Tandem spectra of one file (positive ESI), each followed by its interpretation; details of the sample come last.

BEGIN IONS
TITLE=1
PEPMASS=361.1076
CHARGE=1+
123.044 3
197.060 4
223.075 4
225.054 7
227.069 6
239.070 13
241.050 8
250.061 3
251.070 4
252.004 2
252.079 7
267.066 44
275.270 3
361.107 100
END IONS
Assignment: Ion C22H17O5+, likely [M+H]+ of C22H16O5; structure open. Eluted at 8.1 min.
Peak assignments: 361.107: precursor; 267.066: C16H11O4+ (loss of C6H6O); 252.079: C16H12O3+•; 251.070: C16H11O3+; 241.050: C14H9O4+; 239.070: C15H11O3+; 225.054: C14H9O3+; 223.075: C15H11O2+; 197.060: C13H9O2+; 123.044: C7H7O2+
Structure candidates for C22H16O5 [M+H]+, most likely first: Oc1ccc(C=Cc2cc(O)cc3occ(-c4cc(O)cc(O)c4)c23)cc1, p=0.20; Oc1ccc2c(c1)C1c3c(O)cc(O)cc3C3c4c(O)cc(O)cc4C13C2, p=0.11; Oc1ccc(C2Oc3cc(O)ccc3C3=C2c2ccc(O)cc2OC3)cc1 (in silico), p=0.04; none of these, p=0.65

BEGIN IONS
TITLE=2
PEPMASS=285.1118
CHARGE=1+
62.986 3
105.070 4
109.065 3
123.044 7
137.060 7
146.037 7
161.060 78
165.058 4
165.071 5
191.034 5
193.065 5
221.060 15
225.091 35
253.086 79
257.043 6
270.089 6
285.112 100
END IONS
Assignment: Tentatively guaiacyl chalcone, COc1cc(C=CC(O)c2ccc(O)c(OC)c2)ccc1O (C17H18O5, [M+H-H2O]+). Eluted at 8.3 min.
Peak assignments: 285.112: precursor; 253.086: C16H13O3+ (loss of CH4O); 225.091: C15H13O2+ (loss of C2H4O2); 221.060: C15H9O2+ (loss of C2H8O2); 193.065: C14H9O+ (loss of C3H8O3); 191.034: C10H7O4+ (loss of C7H10); 165.071: C13H9+; 161.060: C10H9O2+; 137.060: C8H9O2+; 123.044: C7H7O2+; 109.065: C7H9O+; 105.070: C8H9+
Structure candidates, most likely first: guaiacyl chalcone, COc1cc(C=CC(O)c2ccc(O)c(OC)c2)ccc1O as [M+H-H2O]+, p=0.53; COc1cc(C=C=Cc2ccc(O)c(OC)c2)ccc1O as [M+H]+, p=0.04; none of these, p=0.43

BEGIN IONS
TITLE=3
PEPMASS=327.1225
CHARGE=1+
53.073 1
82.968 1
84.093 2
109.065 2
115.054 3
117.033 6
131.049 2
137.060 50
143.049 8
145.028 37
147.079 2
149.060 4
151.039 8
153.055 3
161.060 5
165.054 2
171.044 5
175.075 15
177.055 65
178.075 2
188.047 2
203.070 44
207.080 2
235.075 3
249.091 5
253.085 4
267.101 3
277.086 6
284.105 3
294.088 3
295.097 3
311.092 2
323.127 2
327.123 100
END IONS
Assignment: Tentatively 1,5-Bis(4-hydroxy-3-methoxyphenyl)-1,4-pentadien-3-one, COc1cc(C=CC(=O)C=Cc2ccc(O)c(OC)c2)ccc1O (C19H18O5, [M+H]+). Eluted at 8.6 min.
Peak assignments: 327.123: precursor; 295.097: C18H15O4+ (loss of CH4O); 277.086: C18H13O3+ (loss of CH6O2); 267.101: C17H15O3+ (loss of C2H4O2); 249.091: C17H13O2+ (loss of C2H6O3); 235.075: C16H11O2+ (loss of C3H8O3); 203.070: C12H11O3+; 177.055: C10H9O3+; 175.075: C11H11O2+; 171.044: C11H7O2+; 161.060: C10H9O2+; 151.039: C8H7O3+; 149.060: C9H9O2+; 145.028: C9H5O2+; 143.049: C10H7O+; 137.060: C8H9O2+; 117.033: C8H5O+; 115.054: C9H7+
Structure candidates for C19H18O5 [M+H]+, most likely first: 1,5-Bis(4-hydroxy-3-methoxyphenyl)-1,4-pentadien-3-one, COc1cc(C=CC(=O)C=Cc2ccc(O)c(OC)c2)ccc1O, p=0.61; 1,5-bis(2-hydroxy-5-methoxyphenyl)penta-1,4-dien-3-one, COc1ccc(O)c(C=CC(=O)C=Cc2cc(OC)ccc2O)c1, p=0.09; none of these, p=0.30

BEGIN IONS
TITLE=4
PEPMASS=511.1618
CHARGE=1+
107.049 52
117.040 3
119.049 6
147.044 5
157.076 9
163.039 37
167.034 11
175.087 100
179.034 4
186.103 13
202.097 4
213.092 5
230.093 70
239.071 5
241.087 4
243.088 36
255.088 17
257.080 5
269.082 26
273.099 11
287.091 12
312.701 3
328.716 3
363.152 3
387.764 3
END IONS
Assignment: Reads as metal adduct ion. Eluted at 8.6 min.

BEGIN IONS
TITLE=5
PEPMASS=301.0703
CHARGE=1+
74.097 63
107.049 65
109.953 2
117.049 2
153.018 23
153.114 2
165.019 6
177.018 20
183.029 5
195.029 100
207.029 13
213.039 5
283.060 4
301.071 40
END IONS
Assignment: Ranked ion formulas (unconfirmed): C10H14N4O5P+ (88% of fragment height); C11H14ClN4O4+ (88% of fragment height). Eluted at 8.6 min.

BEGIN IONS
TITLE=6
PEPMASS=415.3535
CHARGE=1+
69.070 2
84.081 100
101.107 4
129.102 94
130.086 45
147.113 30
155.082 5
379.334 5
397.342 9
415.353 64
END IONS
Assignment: Tentatively CCCCCCCCCCCCCCC(O)CC(=O)NC(CCCCN)C(=O)O or a related isomer (C23H46N2O4, [M+H]+). Likely class: Carboxylic acids and derivatives. Eluted at 9.5 min.
Peak assignments: 415.353: precursor; 397.342: C23H45N2O3+ (loss of H2O); 155.082: C7H11N2O2+; 147.113: C6H15N2O2+; 130.086: C6H12NO2+; 129.102: C6H13N2O+; 84.081: C5H10N+
Structure candidates for C23H46N2O4 [M+H]+, most likely first: CCCCCCCCCCCCCCC(O)CC(=O)NC(CCCCN)C(=O)O, p=0.55; none of these, p=0.45

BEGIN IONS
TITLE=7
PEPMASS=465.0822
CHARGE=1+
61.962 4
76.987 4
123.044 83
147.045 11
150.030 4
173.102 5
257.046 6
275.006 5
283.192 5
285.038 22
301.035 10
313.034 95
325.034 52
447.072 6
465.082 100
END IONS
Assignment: Ion C24H17O10+, likely [M+H]+ of C24H16O10; structure open. Eluted at 9.5 min.
Peak assignments: 465.082: precursor; 447.072: C24H15O9+ (loss of H2O); 325.034: C17H9O7+; 313.034: C16H9O7+; 301.035: C15H9O7+; 147.045: C9H7O2+; 123.044: C7H7O2+; 76.987: CHO4+

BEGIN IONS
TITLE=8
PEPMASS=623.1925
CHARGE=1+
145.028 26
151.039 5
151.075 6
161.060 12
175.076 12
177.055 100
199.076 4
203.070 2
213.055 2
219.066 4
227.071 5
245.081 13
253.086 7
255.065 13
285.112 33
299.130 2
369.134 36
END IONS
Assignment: Ranked ion formulas (unconfirmed): C36H31O10+ (91% of fragment height). Top candidate: [M+H]+ of C36H30O10. If C36H31O10+: fragment formulas: 369.134 C21H21O6+, 285.112 C17H17O4+, 255.065 C15H11O4+, 253.086 C16H13O3+, 245.081 C14H13O4+, 227.071 C14H11O3+, 199.076 C13H11O2+, 177.055 C10H9O3+, 175.076 C11H11O2+, 161.060 C10H9O2+, 151.075 C9H11O2+, 151.039 C8H7O3+, 145.028 C9H5O2+. Eluted at 9.5 min.

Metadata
Source: Akkermansia muciniphila
Acquired on: Q Exactive
Material: bacterial culture
Extract: methanol-water 1:1
Setting: anaerobic
Method: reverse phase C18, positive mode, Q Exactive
Time: 120 h
Medium: PBS 1x enriched with chemical compounds
Dataset: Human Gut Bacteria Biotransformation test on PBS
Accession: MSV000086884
